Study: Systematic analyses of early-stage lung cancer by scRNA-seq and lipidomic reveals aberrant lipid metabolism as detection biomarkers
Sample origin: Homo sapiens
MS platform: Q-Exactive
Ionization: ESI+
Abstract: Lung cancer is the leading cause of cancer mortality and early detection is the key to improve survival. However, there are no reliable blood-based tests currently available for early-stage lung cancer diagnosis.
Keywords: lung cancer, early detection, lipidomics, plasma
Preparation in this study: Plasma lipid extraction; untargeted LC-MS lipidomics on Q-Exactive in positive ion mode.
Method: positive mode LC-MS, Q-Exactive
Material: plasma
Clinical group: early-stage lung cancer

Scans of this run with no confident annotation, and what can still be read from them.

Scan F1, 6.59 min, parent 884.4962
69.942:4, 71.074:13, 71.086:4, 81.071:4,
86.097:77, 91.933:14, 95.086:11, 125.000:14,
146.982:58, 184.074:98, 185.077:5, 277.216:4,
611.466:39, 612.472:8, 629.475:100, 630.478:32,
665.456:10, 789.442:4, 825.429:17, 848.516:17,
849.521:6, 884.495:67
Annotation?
Losses from the precursor: C3H9N to 825.429. Low-mass fragments fit 95.086 C7H11+, 86.097 C5H12N+.

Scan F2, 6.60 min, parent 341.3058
55.055:3 C4H7+, 57.034:14 C3H5O+, 57.071:31 C4H9+, 59.061:3,
60.045:2, 65.954:3, 67.055:4 C5H7+, 69.071:10 C5H9+,
71.086:36 C5H11+, 81.071:12 C6H9+, 83.086:11 C6H11+, 85.102:19 C6H13+,
91.929:13, 95.086:20 C7H11+, 97.102:6 C7H13+, 109.102:15 C8H13+,
123.117:4 C9H15+, 168.215:3, 297.788:3, 301.142:31,
315.112:3, 341.306:100 C21H41O3+ (precursor)
Which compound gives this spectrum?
Best ion formula, uncertain: C21H41O3+. Estimated probability 0.79.

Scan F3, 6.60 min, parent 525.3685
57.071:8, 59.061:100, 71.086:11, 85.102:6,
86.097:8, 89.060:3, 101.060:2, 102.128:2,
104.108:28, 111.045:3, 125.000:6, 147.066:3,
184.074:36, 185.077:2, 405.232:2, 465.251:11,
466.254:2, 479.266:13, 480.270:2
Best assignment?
Low-mass fragments fit 104.108 C5H14NO+, 86.097 C5H12N+, 85.102 C6H13+, 71.086 C5H11+, 59.061 C2H7N2+, 57.071 C4H9+. Candidate ion formulas, none certain: C32H49N2O4+ (score 0.11, explains 78%).

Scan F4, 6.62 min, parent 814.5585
71.074:3, 85.996:3, 86.097:49 C5H12N+, 91.932:12,
125.000:3, 146.083:3, 146.982:5 C2H5NaO4P+, 184.074:56,
199.929:2, 323.227:20 C22H29NO+•, 341.237:84, 359.247:27 C19H35O6+,
397.264:4, 415.273:3, 457.285:49, 631.494:100,
632.494:30, 681.094:3, 755.476:21, 756.497:4,
814.563:58 C42H82NNaO10P+ (precursor)
Best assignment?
Tentatively the lipid PC 34:1;O2 (C42H82NO10P, [M+Na]+). Estimated probability 0.53.

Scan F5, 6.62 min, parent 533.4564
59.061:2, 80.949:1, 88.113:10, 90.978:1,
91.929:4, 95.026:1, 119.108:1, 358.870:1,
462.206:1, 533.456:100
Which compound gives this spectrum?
Ion formula C32H62NaO4+; adduct and structure open. Another ion of the same compound would help confirm this.

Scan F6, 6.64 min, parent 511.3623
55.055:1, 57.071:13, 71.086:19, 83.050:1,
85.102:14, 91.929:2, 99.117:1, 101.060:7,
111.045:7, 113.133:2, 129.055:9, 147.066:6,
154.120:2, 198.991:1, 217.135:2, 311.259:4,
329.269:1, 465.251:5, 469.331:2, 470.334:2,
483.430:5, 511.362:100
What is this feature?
Low-mass fragments fit 113.133 C8H17+, 99.117 C7H15+, 85.102 C6H13+, 71.086 C5H11+, 57.071 C4H9+. Candidate ion formulas, none certain: C29H51O7+ (score 0.36, explains 72%).

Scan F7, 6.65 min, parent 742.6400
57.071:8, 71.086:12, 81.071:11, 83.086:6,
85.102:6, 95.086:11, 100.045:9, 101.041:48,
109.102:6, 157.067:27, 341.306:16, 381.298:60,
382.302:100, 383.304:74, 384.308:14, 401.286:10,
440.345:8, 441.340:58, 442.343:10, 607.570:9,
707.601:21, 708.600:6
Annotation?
Low-mass fragments fit 109.102 C8H13+, 95.086 C7H11+, 85.102 C6H13+, 83.086 C6H11+, 81.071 C6H9+, 71.086 C5H11+, 57.071 C4H9+.

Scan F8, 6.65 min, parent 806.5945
60.082:4 C3H10N+, 64.978:5, 86.097:19 C5H12N+, 125.000:10 C2H6O4P+,
184.074:100 C5H15NO4P+, 185.078:3, 756.552:5, 774.568:4 C42H81NO9P+ (loss of CH4O),
788.583:3
Identity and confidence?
Tentatively the lipid PC 35:1;O2 (C43H84NO10P, [M+H]+). Estimated probability 0.57.

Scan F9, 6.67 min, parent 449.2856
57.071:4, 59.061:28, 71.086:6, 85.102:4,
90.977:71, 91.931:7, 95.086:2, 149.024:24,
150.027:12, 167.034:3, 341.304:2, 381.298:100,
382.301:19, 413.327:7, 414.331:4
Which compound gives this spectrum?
Low-mass fragments fit 71.086 C5H11+, 59.061 C2H7N2+.

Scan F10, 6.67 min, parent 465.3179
57.071:2 C4H9+, 67.055:1 C5H7+, 71.086:2 C5H11+, 76.005:1,
81.071:2 C6H9+, 91.928:2, 91.933:2, 95.086:1 C7H11+,
107.967:4, 125.021:6 C4H6NaO3+, 155.030:1, 214.007:1,
341.305:5 C21H41O3+, 381.302:1, 413.339:1, 421.294:1 C23H42NaO5+ (loss of C2H4O),
422.294:7, 431.353:1, 465.321:100 C25H46NaO6+ (precursor)
Annotation?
Best ion formula, uncertain: C25H46NaO6+. Likely class: Glycerolipids. A better scan would help confirm this. Estimated probability 0.79.

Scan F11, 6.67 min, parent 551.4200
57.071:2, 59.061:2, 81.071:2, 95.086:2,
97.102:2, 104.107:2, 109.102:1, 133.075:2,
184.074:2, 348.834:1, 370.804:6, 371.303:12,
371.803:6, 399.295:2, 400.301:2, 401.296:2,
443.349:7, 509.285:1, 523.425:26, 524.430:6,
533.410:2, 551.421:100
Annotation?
Best ion formula, uncertain: C28H60N2O6P+. A better scan would help confirm this.

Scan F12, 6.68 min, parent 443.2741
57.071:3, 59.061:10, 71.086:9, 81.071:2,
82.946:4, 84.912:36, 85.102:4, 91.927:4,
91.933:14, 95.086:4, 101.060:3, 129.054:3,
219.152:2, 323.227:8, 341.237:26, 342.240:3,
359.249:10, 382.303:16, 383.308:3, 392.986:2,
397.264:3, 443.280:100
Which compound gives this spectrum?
Low-mass fragments fit 95.086 C7H11+, 85.102 C6H13+, 81.071 C6H9+, 71.086 C5H11+, 59.061 C2H7N2+, 57.071 C4H9+.

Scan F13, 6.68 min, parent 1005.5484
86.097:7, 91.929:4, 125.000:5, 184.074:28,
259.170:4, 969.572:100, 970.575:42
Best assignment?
Losses from the precursor: HCl to 969.572. Low-mass fragments fit 86.097 C5H12N+.

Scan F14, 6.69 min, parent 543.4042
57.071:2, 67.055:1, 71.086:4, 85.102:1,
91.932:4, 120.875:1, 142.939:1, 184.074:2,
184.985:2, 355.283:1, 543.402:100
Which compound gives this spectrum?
Low-mass fragments fit 85.102 C6H13+, 71.086 C5H11+, 67.055 C5H7+, 57.071 C4H9+.

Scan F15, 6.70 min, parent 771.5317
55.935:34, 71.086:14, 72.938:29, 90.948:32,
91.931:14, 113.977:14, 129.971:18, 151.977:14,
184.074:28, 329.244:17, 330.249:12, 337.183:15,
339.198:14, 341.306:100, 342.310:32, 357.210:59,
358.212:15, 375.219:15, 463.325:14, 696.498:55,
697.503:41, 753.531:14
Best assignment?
Low-mass fragments fit 71.086 C5H11+.

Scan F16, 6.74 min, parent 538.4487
55.055:18 C4H7+, 67.055:32 C5H7+, 69.071:29 C5H9+, 81.071:45 C6H9+,
83.086:34 C6H11+, 93.071:21 C7H9+, 95.086:40 C7H11+, 97.102:27 C7H13+,
101.060:39 C5H9O2+, 107.086:21 C8H11+, 109.102:26 C8H13+, 111.045:40 C6H7O2+,
121.101:19 C9H13+, 129.055:21 C6H9O3+, 133.101:16 C10H13+, 223.169:16 C14H23O2+,
391.359:29 C26H47O2+, 405.374:18 C27H49O2+, 485.401:19 C32H53O3+ (loss of 2 H2O + NH3), 503.411:56 C32H55O4+ (loss of H2O + NH3),
521.420:100 C32H57O5+ (loss of NH3), 522.423:29
What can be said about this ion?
Likely formula C32H56O5 ([M+NH4]+, ion C32H60NO5+). A better scan would help confirm this. Estimated probability 0.70.

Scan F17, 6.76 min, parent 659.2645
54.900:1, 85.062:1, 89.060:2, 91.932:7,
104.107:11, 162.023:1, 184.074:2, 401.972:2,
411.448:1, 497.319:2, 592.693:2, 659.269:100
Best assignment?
Low-mass fragments fit 104.107 C5H14NO+, 89.060 C4H9O2+.

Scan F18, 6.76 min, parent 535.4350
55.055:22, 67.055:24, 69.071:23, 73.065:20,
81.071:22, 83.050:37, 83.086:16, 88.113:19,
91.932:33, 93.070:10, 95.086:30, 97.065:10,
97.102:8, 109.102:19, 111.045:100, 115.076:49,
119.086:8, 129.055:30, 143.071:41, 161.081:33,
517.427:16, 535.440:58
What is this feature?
Losses from the precursor: H2O to 517.427. Low-mass fragments fit 119.086 C9H11+, 109.102 C8H13+, 97.102 C7H13+, 95.086 C7H11+, 93.070 C7H9+, 88.113 C5H14N+, 83.086 C6H11+, 81.071 C6H9+, 69.071 C5H9+, 67.055 C5H7+, 55.055 C4H7+.

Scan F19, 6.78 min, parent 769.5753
91.929:3, 102.048:1, 170.005:1, 184.074:4 C9H12O4+•,
329.243:20, 330.248:2, 331.349:1, 341.307:1 C21H41O3+,
343.260:2, 392.675:1, 428.281:2, 429.277:13,
455.283:1 C21H44O8P+, 463.321:11, 464.324:1, 503.315:5,
583.674:1, 612.031:1, 700.000:1, 735.934:1,
769.576:100 C42H83NaO8P+ (precursor)
What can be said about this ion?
Best ion formula, uncertain: C42H83NaO8P+. Another ion of the same compound would help confirm this. Estimated probability 0.57.

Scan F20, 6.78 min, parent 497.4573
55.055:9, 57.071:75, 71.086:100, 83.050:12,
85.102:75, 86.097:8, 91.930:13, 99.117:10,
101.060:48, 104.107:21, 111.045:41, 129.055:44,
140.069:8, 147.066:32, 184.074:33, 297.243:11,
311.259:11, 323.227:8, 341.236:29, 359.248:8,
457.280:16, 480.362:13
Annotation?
Low-mass fragments fit 104.107 C5H14NO+, 99.117 C7H15+, 86.097 C5H12N+, 85.102 C6H13+, 71.086 C5H11+, 57.071 C4H9+, 55.055 C4H7+.

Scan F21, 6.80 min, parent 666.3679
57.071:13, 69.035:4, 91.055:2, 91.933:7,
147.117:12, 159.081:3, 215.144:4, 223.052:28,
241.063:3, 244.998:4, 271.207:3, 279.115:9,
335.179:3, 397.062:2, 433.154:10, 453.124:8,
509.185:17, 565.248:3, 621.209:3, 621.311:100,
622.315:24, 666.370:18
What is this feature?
Losses from the precursor: C2H7N to 621.311. Low-mass fragments fit 57.071 C4H9+.

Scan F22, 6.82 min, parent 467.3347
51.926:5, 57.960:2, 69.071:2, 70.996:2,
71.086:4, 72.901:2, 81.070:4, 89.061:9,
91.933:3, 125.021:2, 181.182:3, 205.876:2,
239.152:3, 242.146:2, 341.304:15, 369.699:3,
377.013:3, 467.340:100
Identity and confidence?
Low-mass fragments fit 89.061 C4H9O2+, 81.070 C6H9+, 71.086 C5H11+, 69.071 C5H9+.
